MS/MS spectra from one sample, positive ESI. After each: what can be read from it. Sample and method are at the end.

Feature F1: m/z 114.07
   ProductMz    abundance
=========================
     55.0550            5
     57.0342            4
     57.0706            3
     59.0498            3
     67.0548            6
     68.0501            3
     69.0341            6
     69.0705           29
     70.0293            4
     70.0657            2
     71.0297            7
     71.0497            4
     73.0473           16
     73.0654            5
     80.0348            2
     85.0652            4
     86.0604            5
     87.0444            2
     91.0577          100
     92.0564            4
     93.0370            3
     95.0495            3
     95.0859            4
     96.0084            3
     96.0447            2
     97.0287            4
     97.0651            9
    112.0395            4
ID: Small ions: 69.0705 C5H9+, 69.0341 C4H5O+, 67.0548 C5H7+. Retention time: 3.3 min.

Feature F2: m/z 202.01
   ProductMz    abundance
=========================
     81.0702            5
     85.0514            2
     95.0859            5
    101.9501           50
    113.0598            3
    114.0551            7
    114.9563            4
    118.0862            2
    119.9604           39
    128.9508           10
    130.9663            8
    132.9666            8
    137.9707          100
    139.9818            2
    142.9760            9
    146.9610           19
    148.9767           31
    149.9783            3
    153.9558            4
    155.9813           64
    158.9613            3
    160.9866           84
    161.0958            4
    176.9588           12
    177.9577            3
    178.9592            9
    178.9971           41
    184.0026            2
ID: Reads as inorganic or metal-containing ion. (p = 0.80). Retention time: 3.3 min.

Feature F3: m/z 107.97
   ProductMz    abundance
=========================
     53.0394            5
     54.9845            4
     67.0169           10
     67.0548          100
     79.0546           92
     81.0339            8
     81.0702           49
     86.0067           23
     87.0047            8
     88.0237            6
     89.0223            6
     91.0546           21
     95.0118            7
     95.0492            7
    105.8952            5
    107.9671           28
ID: Not annotated. Retention time: 3.4 min.

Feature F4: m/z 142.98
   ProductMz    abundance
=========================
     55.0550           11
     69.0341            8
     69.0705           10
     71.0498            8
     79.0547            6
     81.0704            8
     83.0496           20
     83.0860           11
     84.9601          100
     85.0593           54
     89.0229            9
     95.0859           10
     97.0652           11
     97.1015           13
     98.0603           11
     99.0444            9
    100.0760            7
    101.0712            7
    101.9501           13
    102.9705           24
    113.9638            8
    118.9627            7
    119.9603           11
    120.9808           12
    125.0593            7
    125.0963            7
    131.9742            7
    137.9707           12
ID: Unassigned. Retention time: 3.4 min.

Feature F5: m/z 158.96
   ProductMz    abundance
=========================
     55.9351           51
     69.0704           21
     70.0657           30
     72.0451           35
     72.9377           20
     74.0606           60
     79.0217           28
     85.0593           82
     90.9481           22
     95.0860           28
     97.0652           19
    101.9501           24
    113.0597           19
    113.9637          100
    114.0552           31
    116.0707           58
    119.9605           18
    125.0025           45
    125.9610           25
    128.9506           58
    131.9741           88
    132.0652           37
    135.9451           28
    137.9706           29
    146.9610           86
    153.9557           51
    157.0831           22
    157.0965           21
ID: Reads as inorganic or metal-containing ion. (p = 0.80). Retention time: 3.4 min.

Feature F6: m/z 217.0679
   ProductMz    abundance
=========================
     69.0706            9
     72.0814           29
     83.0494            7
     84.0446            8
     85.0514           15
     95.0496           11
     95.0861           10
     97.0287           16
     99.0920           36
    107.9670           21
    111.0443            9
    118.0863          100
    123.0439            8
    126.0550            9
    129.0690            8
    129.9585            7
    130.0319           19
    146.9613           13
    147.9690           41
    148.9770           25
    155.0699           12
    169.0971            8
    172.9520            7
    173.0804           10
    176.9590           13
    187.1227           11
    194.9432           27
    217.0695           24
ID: Small ions: 126.0550 C6H8NO2+, 84.0446 C4H6NO+. Retention time: 3.4 min.

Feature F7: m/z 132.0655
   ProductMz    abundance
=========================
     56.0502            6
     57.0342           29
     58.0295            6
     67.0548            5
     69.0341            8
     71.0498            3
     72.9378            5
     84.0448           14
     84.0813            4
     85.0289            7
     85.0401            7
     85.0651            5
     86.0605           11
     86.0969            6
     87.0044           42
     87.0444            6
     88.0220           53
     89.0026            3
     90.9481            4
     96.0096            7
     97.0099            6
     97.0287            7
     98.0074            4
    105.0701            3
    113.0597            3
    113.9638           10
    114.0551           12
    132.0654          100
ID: Small ions: 114.0551 C5H8NO2+, 87.0444 C4H7O2+, 86.0605 C4H8NO+, 85.0651 C5H9O+, 85.0401 C3H5N2O+, 85.0289 C4H5O2+, 84.0813 C5H10N+, 84.0448 C4H6NO+, 71.0498 C4H7O+, 69.0341 C4H5O+, 67.0548 C5H7+. Commonly read as 84.0448 (glutamate or glutamine fragment), though other structures fit. Retention time: 3.5 min.

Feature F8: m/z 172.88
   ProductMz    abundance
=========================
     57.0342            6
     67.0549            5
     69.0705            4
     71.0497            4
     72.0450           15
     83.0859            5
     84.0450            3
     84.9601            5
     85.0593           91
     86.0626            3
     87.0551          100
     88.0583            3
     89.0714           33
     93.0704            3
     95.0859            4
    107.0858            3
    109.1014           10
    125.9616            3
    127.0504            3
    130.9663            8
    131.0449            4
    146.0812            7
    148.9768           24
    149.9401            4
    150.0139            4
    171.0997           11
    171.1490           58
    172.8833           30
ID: No confident match or formula. Retention time: 3.5 min.

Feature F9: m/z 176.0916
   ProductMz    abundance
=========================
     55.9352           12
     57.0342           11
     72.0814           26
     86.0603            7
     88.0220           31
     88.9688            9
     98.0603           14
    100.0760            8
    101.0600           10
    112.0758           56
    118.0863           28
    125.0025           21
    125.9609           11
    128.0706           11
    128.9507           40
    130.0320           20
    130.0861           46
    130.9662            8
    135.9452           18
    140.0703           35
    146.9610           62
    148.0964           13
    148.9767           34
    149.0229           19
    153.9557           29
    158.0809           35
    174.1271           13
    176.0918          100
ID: Small ions: 130.0861 C6H12NO2+, 128.0706 C6H10NO2+, 118.0863 C5H12NO2+, 112.0758 C6H10NO+, 101.0600 C5H9O2+, 100.0760 C5H10NO+, 98.0603 C5H8NO+, 86.0603 C4H8NO+, 72.0814 C4H10N+. Retention time: 3.5 min.

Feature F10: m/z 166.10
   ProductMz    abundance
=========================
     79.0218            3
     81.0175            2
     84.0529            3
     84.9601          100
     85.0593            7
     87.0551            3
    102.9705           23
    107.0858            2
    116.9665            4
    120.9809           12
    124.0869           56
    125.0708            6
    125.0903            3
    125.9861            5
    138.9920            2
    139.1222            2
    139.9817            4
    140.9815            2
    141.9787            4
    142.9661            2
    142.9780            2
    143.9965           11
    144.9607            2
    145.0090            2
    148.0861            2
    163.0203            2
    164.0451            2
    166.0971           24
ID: No annotation. Retention time: 3.5 min.

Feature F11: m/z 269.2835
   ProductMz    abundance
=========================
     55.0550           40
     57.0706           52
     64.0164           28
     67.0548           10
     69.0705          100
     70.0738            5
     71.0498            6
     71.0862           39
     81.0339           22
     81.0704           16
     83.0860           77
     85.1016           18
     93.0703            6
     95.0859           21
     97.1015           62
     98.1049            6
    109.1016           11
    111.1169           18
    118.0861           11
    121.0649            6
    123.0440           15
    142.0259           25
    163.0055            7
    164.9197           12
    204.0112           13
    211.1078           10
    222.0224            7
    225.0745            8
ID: Small ions: 111.1169 C8H15+, 97.1015 C7H13+, 85.1016 C6H13+, 83.0860 C6H11+, 71.0862 C5H11+, 71.0498 C4H7O+, 69.0705 C5H9+, 67.0548 C5H7+. Retention time: 3.5 min.

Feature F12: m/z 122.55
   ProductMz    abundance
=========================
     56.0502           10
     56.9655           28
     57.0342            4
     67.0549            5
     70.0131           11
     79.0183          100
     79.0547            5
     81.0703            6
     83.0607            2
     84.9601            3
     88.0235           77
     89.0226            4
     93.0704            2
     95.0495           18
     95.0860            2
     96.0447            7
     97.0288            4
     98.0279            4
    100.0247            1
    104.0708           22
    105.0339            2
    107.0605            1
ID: No confident match or formula. Retention time: 3.5 min.

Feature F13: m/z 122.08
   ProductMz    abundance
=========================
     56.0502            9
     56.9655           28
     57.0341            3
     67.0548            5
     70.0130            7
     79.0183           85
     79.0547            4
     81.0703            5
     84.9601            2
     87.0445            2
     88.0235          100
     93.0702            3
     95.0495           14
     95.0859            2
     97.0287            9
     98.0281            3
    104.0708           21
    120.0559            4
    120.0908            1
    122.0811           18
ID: Small ions: 104.0708 C4H10NO2+. Retention time: 3.5 min.

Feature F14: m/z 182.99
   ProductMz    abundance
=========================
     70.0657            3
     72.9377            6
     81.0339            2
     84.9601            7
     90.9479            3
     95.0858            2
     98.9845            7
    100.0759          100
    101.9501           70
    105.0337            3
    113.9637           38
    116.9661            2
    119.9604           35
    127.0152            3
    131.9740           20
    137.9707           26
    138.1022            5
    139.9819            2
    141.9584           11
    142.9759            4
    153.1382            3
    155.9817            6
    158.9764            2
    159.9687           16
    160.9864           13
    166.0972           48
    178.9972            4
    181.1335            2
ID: Reads as inorganic or metal-containing ion. (p = 0.80). Retention time: 3.5 min.

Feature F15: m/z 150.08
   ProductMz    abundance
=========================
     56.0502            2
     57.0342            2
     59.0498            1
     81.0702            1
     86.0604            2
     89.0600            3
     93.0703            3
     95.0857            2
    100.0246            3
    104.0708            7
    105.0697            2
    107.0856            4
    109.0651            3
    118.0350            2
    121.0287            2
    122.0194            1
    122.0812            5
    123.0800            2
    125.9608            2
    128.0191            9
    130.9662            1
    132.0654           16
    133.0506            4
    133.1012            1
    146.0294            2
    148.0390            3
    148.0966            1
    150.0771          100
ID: Small ions: 109.0651 C7H9O+, 105.0697 C8H9+, 93.0703 C7H9+, 81.0702 C6H9+. Retention time: 3.5 min.

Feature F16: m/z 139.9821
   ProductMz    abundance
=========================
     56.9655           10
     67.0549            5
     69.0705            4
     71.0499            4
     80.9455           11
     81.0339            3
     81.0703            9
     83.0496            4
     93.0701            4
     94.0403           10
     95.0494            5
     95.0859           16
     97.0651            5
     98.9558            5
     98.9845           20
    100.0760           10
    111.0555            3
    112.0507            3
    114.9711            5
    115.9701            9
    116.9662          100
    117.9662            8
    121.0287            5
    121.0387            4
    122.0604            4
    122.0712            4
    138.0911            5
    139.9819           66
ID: No confident match or formula. Retention time: 3.6 min.

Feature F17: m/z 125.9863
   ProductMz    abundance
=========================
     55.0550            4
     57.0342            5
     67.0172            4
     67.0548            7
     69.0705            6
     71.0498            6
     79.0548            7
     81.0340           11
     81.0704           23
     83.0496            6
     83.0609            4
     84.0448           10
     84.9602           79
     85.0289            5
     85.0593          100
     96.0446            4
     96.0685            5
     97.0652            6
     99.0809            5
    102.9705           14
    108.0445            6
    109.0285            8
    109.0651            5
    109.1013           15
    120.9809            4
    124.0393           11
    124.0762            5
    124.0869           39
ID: Unassigned. Retention time: 3.6 min.

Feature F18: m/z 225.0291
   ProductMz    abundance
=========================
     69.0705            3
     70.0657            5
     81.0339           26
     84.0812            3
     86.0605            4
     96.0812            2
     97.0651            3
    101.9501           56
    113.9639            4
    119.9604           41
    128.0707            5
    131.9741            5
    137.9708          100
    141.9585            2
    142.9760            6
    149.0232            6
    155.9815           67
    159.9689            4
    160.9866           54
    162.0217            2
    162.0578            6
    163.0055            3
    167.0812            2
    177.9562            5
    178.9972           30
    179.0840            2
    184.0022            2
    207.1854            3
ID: Reads as inorganic or metal-containing ion. (p = 0.80). Retention time: 3.6 min.

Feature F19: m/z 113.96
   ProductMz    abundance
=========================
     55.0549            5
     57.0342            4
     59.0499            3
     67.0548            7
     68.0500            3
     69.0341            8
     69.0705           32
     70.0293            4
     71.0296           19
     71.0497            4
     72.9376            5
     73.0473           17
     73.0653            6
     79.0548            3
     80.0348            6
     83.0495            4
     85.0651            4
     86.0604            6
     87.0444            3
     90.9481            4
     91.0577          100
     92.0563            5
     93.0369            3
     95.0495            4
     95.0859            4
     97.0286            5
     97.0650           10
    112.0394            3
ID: No annotation. Retention time: 3.6 min.

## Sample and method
Organism: Nostoc punctiforme
Acquired on: Q Exactive
Preparation in this study: Colonies and surrounding agar extracted; analysed by UPLC-MS on a Q Exactive.
Study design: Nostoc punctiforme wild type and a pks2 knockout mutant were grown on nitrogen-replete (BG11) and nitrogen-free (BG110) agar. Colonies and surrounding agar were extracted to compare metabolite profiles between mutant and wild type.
Medium: BG11 agar (with nitrogen)
Strain: ATCC 29133 (PCC 73102)
Genotype: pks2 knockout
Extract: colony and surrounding agar
Dataset: Nostoc punctiforme ATCC 29133
Accession: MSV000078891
